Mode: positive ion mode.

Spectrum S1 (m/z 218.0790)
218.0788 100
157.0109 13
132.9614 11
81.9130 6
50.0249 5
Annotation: The ion is C10H13NNaO3+. Another ion of the same compound would help confirm this. Eluted at 44 s.

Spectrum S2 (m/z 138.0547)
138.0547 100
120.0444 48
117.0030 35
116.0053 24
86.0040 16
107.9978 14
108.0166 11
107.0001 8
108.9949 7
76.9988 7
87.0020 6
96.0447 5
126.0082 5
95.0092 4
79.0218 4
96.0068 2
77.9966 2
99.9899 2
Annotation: The ion is C7H8NO2+. Eluted at 53 s.

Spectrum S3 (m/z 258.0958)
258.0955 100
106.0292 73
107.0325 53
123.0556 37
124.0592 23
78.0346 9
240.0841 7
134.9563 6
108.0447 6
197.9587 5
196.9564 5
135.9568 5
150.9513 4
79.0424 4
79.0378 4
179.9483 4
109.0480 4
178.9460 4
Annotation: Tentative composition C14H13N2O3+. What was isolated is the M+1 isotope of that ion. Eluted at 68 s.

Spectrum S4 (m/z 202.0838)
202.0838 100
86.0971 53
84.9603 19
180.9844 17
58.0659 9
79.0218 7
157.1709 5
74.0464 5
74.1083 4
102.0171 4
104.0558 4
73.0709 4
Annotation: Low-mass fragments fit 58.0659 C3H8N+. Eluted at 76 s.

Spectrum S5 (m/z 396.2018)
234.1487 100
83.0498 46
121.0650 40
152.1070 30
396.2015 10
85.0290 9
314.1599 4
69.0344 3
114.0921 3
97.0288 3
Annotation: Tentative composition C20H30NO7+. Eluted at 95 s.
Peak assignments: 396.2015 C20H30NO7+ precursor; 234.1487 C14H20NO2+; 152.1070 C9H14NO+; 121.0650 C8H9O+; 85.0290 C4H5O2+; 83.0498 C5H7O+

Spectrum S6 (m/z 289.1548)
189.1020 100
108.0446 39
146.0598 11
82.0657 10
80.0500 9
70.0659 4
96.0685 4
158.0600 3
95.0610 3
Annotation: Ion C16H21N2O3+, likely [M+H]+ of C16H20N2O3; structure open. A better scan would help confirm this. Eluted at 113 s.
Peak assignments: 189.1020 C11H13N2O+; 146.0598 C9H8NO+; 108.0446 C6H6NO+; 82.0657 C5H8N+; 80.0500 C5H6N+; 70.0659 C4H8N+

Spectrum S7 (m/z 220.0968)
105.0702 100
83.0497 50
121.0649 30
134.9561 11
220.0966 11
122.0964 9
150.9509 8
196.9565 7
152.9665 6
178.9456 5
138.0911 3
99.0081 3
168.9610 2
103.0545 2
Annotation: Tentative composition C12H14NO3+. Eluted at 115 s.
Peak assignments: 220.0966 C12H14NO3+ precursor; 122.0964 C8H12N+ (C4H2O3 lost); 121.0649 C8H9O+ (C4H5NO2 lost); 105.0702 C8H9+; 83.0497 C5H7O+

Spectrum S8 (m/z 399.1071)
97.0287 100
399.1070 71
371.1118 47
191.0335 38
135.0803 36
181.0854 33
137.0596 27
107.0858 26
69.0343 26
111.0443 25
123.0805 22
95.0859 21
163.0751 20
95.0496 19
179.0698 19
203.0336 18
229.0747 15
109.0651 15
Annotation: Ion C21H19O8+, likely [M+H]+ of C21H18O8; structure open. Eluted at 121 s.
Peak assignments: 399.1070 C21H19O8+ precursor; 371.1118 C20H19O7+ (CO lost); 203.0336 C11H7O4+; 191.0335 C10H7O4+; 181.0854 C10H13O3+; 179.0698 C10H11O3+; 163.0751 C10H11O2+; 137.0596 C8H9O2+; 135.0803 C9H11O+; 123.0805 C8H11O+; 111.0443 C6H7O2+; 109.0651 C7H9O+; 107.0858 C8H11+; 97.0287 C5H5O2+; 95.0859 C7H11+; 95.0496 C6H7O+; 69.0343 C4H5O+

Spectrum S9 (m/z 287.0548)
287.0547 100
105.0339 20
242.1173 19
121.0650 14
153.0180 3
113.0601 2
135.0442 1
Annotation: Tentative composition C15H11O6+. Eluted at 126 s.

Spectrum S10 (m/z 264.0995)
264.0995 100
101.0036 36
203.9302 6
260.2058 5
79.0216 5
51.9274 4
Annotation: The ion is C15H15NNaO2+. Another ion of the same compound would help confirm this. Eluted at 128 s.

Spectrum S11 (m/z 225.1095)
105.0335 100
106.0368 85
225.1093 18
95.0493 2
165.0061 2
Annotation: The ion is C15H14NO+. What was isolated is the M+1 isotope of that ion. Eluted at 131 s.

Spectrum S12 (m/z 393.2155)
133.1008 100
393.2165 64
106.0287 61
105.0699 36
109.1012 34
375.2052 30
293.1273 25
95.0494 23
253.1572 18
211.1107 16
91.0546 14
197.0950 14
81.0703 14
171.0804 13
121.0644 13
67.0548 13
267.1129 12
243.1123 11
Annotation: Tentative composition C24H29N2O3+. The call may need more than this one scan. Eluted at 131 s.
Structure candidates for C24H28N2O3 [M+H]+, most likely first: Alternarizine A, CC(C)=CCOc1ccc(CC2NC(=O)C(Cc3ccccc3)N(C)C2=O)cc1 (32%); none of these (68%)
Peak assignments: 393.2165 C24H29N2O3+ precursor; 375.2052 C24H27N2O2+ (H2O lost); 293.1273 C18H17N2O2+; 267.1129 C16H15N2O2+; 243.1123 C14H15N2O2+; 171.0804 C12H11O+; 133.1008 C10H13+; 121.0644 C8H9O+; 109.1012 C8H13+; 106.0287 C6H4NO+; 105.0699 C8H9+; 95.0494 C6H7O+; 91.0546 C7H7+; 81.0703 C6H9+; 67.0548 C5H7+

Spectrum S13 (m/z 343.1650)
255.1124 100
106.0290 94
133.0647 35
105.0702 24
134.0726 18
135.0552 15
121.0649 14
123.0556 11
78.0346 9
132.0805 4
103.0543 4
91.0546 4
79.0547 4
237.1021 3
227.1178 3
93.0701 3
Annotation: Ion C19H23N2O4+, likely [M+H]+ of C19H22N2O4; structure open. Eluted at 133 s.
Structure candidates for C19H22N2O4 [M+H]+, most likely first: O=C(NCC1(COc2ccccc2)CC(O)C(O)C1)c1cccnc1 (18%); none of these (82%)
Peak assignments: 255.1124 C15H15N2O2+ (C4H8O2 lost); 135.0552 C7H7N2O+; 134.0726 C9H10O+•; 133.0647 C9H9O+; 132.0805 C9H10N+; 123.0556 C6H7N2O+; 121.0649 C8H9O+; 106.0290 C6H4NO+; 105.0702 C8H9+; 78.0346 C5H4N+

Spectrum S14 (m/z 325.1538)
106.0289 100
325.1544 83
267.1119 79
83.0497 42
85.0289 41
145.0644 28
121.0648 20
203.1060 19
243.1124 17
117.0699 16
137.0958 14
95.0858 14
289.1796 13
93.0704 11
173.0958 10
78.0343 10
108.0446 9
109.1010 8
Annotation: Tentative composition C19H21N2O3+. Another ion of the same compound would help confirm this. Eluted at 137 s.
Peak assignments: 325.1544 C19H21N2O3+ precursor; 267.1119 C16H15N2O2+ (C3H6O lost); 243.1124 C14H15N2O2+ (C5H6O lost); 203.1060 C13H15O2+; 173.0958 C12H13O+; 145.0644 C10H9O+; 137.0958 C9H13O+; 121.0648 C8H9O+; 117.0699 C9H9+; 109.1010 C8H13+; 108.0446 C6H6NO+; 106.0289 C6H4NO+; 95.0858 C7H11+; 93.0704 C7H9+; 85.0289 C4H5O2+; 83.0497 C5H7O+; 78.0343 C5H4N+

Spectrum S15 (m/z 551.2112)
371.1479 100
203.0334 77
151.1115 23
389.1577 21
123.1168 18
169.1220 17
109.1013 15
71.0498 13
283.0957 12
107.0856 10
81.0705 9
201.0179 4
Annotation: Tentative composition C27H35O12+. Eluted at 138 s.
Peak assignments: 371.1479 C21H23O6+; 283.0957 C17H15O4+; 203.0334 C11H7O4+; 169.1220 C10H17O2+; 151.1115 C10H15O+; 123.1168 C9H15+; 109.1013 C8H13+; 107.0856 C8H11+; 81.0705 C6H9+; 71.0498 C4H7O+

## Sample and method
Organism: Limonia acidissima
Mass spectrometer: Q Exactive
Extract: ethyl acetate (100%)
Material: leaves
Method: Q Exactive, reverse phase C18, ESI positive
Data set: sdiv ecometabolomics toydataset
Accession: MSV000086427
